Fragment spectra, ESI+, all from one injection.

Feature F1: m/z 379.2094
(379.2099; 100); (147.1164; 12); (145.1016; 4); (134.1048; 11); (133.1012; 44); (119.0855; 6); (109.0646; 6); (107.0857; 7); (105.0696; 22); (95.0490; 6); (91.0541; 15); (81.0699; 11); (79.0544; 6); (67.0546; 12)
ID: Ion formula C21H31O6+; adduct and structure open. This scan alone may not settle the call. RT 2.8 min.
Assigned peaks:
- 379.2099 C21H31O6+ precursor
- 147.1164 C11H15+
- 145.1016 C11H13+
- 133.1012 C10H13+
- 119.0855 C9H11+
- 109.0646 C7H9O+
- 107.0857 C8H11+
- 105.0696 C8H9+
- 95.0490 C6H7O+
- 91.0541 C7H7+
- 81.0699 C6H9+
- 79.0544 C6H7+
- 67.0546 C5H7+

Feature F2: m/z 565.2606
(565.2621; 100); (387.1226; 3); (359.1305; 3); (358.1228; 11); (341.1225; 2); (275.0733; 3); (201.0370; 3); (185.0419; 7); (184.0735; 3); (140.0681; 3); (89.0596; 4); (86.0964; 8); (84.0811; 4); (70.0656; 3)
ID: Fragments with one fitting formula: 89.0596 C4H9O2+, 86.0964 C5H12N+, 84.0811 C5H10N+, 70.0656 C4H8N+. Often a marker: 89.0596 (polyethylene glycol unit), 84.0811 (lysine or pipecolate immonium), 70.0656 (proline immonium); isomers are possible. No formula scored well. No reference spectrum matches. RT 2.8 min.

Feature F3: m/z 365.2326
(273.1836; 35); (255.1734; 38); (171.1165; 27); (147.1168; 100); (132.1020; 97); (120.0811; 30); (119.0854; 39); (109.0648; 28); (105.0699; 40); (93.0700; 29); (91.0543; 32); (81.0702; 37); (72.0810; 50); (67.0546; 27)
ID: Fragments with one fitting formula: 171.1165 C13H15+, 147.1168 C11H15+, 132.1020 C6H14NO2+, 120.0811 C8H10N+, 119.0854 C9H11+, 109.0648 C7H9O+, 105.0699 C8H9+, 93.0700 C7H9+, 91.0543 C7H7+, 81.0702 C6H9+, 72.0810 C4H10N+, 67.0546 C5H7+. Often a marker: 120.0811 (phenylalanine immonium), 91.0543 (benzyl or tropylium); isomers are possible. No formula scored well. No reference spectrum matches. RT 2.8 min.

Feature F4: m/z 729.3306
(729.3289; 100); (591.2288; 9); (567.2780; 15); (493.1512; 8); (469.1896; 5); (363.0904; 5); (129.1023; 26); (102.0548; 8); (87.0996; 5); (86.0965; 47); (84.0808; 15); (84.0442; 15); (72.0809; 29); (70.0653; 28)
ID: Precursor loses C6H10O5 to 567.2780. Fragments with one fitting formula: 129.1023 C6H13N2O+, 102.0548 C4H8NO2+, 86.0965 C5H12N+, 84.0808 C5H10N+, 84.0442 C4H6NO+, 72.0809 C4H10N+, 70.0653 C4H8N+. Often a marker: 86.0965 (leucine or isoleucine immonium), 84.0808 (lysine or pipecolate immonium), 84.0442 (glutamate or glutamine fragment); isomers are possible. No formula scored well. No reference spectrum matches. RT 2.7 min.

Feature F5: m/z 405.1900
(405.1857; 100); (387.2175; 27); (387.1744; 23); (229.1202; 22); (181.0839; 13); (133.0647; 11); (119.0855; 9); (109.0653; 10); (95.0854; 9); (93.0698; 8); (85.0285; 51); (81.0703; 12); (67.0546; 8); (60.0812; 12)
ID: Fragments with one fitting formula: 119.0855 C9H11+, 109.0653 C7H9O+, 95.0854 C7H11+, 93.0698 C7H9+, 85.0285 C4H5O2+, 81.0703 C6H9+, 67.0546 C5H7+, 60.0812 C3H10N+. Often a marker: 85.0285 (the acylcarnitine marker); isomers are possible. No formula scored well. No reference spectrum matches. RT 2.7 min.

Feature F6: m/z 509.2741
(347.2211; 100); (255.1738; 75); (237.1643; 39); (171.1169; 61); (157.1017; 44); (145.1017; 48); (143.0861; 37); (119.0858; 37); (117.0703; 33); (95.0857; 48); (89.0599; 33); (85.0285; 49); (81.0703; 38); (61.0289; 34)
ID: Precursor loses C6H10O5 to 347.2211. Fragments with one fitting formula: 171.1169 C13H15+, 157.1017 C12H13+, 145.1017 C11H13+, 143.0861 C11H11+, 119.0858 C9H11+, 117.0703 C9H9+, 95.0857 C7H11+, 89.0599 C4H9O2+, 85.0285 C4H5O2+, 81.0703 C6H9+, 61.0289 C2H5O2+. Often a marker: 89.0599 (polyethylene glycol unit); isomers are possible. No formula scored well. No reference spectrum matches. RT 2.8 min.

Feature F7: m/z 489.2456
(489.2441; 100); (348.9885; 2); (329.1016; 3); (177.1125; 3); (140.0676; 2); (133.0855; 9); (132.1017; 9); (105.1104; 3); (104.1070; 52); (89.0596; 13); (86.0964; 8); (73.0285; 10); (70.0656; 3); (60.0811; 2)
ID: Fragments with one fitting formula: 104.1070 C5H14NO+, 89.0596 C4H9O2+, 86.0964 C5H12N+, 73.0285 C3H5O2+. Often a marker: 104.1070 (choline), 89.0596 (polyethylene glycol unit); isomers are possible. No formula scored well. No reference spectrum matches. RT 2.7 min.

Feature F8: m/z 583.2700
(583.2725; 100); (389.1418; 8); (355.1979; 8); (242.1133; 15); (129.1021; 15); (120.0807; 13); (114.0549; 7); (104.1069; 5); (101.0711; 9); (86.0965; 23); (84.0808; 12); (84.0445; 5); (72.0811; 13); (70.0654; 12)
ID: Fragments with one fitting formula: 129.1021 C6H13N2O+, 120.0807 C8H10N+, 114.0549 C5H8NO2+, 104.1069 C5H14NO+, 101.0711 C4H9N2O+, 86.0965 C5H12N+, 84.0808 C5H10N+, 84.0445 C4H6NO+, 72.0811 C4H10N+, 70.0654 C4H8N+. Often a marker: 120.0807 (phenylalanine immonium), 104.1069 (choline), 86.0965 (leucine or isoleucine immonium); isomers are possible. No formula scored well. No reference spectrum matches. RT 2.5 min.

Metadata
Source given for the study: environmental samples
Acquired on: Q Exactive
Preparation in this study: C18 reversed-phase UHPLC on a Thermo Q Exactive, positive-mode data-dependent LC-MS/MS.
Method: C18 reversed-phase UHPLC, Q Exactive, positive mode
Study: EMP 500 Metabolomics
